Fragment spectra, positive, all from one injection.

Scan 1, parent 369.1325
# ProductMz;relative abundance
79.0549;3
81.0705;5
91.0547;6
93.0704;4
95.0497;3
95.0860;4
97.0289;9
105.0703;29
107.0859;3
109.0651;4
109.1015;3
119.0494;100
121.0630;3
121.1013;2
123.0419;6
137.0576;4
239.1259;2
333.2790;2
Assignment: Small ions: 105.0703 C8H9+, 97.0289 C5H5O2+, 91.0547 C7H7+. It comes off at 662 s.

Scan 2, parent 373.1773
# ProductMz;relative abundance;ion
87.0445;1;
91.0547;1;
95.0496;2;
105.0704;1;
147.1167;3;
175.0154;100;C8H8KO2+
193.0259;2;
213.0312;2;
225.0310;1;
231.0780;13;C12H16KO2+
243.0417;1;
261.0521;13;C12H14KO4+
317.1147;70;
373.1748;6;precursor
Assignment: Ion formula probably C20H30KO4+. Another ion of the same compound would help confirm this. It comes off at 666 s.

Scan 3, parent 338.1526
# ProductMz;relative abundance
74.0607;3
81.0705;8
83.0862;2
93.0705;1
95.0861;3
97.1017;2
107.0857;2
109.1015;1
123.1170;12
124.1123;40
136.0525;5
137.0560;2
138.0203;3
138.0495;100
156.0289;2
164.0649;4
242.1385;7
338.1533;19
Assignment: Small ions: 124.1123 C8H14N+, 123.1170 C9H15+, 81.0705 C6H9+. It comes off at 671 s.

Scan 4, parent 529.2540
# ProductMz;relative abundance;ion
79.0547;4;C6H7+
81.0704;8;C6H9+
91.0546;9;C7H7+
93.0704;11;C7H9+
95.0495;5;C6H7O+
95.0860;7;C7H11+
97.0652;4;C6H9O+
105.0702;9;C8H9+
107.0860;12;C8H11+
109.1014;6;C8H13+
119.0858;100;C9H11+
123.0419;4;
133.0648;11;C9H9O+
133.1014;4;C10H13+
137.0963;4;
161.0961;4;
185.1164;6;
367.1658;6;C21H23N2O4+
Assignment: Ion formula probably C28H37N2O8+. A better scan would help confirm this. It comes off at 674 s.

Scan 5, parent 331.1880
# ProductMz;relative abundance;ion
71.0863;46;C5H11+
79.0549;46;C6H7+
81.0705;78;C6H9+
91.0547;46;C7H7+
93.0704;49;C7H9+
95.0860;60;C7H11+
97.0653;51;C6H9O+
104.9684;61;
105.0703;100;C8H9+
107.0858;41;C8H11+
111.0447;41;C6H7O2+
119.0857;56;C9H11+
122.9787;54;
125.0600;55;C7H9O2+
131.0856;36;C10H11+
133.1014;36;C10H13+
147.1167;43;C11H15+
315.1948;65;
Assignment: Ion formula probably C18H28NaO4+. It comes off at 676 s.

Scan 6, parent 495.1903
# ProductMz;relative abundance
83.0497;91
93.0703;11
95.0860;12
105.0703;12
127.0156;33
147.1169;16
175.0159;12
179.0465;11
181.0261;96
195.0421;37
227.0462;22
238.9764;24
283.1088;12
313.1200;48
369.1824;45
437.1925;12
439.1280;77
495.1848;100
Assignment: Precursor loses C4H8 to 439.1280. Small ions: 147.1169 C11H15+, 105.0703 C8H9+, 95.0860 C7H11+, 93.0703 C7H9+, 83.0497 C5H7O+. It comes off at 678 s.

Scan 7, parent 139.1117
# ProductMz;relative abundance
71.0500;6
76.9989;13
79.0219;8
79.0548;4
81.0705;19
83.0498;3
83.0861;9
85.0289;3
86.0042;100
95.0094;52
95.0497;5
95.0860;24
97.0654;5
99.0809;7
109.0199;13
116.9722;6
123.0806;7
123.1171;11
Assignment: Composition C9H15O+; not identified further. Much of the strong signal is not assigned to this ion. It comes off at 679 s.

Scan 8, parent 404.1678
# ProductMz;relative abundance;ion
74.0249;47;
81.0706;56;C6H9+
95.0860;100;C7H11+
105.0705;70;C8H9+
147.0816;42;C10H11O+
148.0851;53;
166.0534;90;
178.0867;44;C10H12NO2+
200.0920;75;C9H14NO4+
201.0966;49;
204.0625;56;
205.0840;71;C10H14NaO3+
224.0894;62;C9H15NNaO4+
244.1441;51;C14H21NaO2+•
344.1829;67;
347.1728;43;C19H25NO5+•
365.1792;78;
388.1760;75;
Assignment: Likely formula C19H27NO7 ([M+Na]+, ion C19H27NNaO7+). Another ion of the same compound would help confirm this. It comes off at 684 s.

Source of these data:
Organism listed for the study: Streptomyces
Mass spectrometer: Q Exactive
Extract: methanol
Dataset: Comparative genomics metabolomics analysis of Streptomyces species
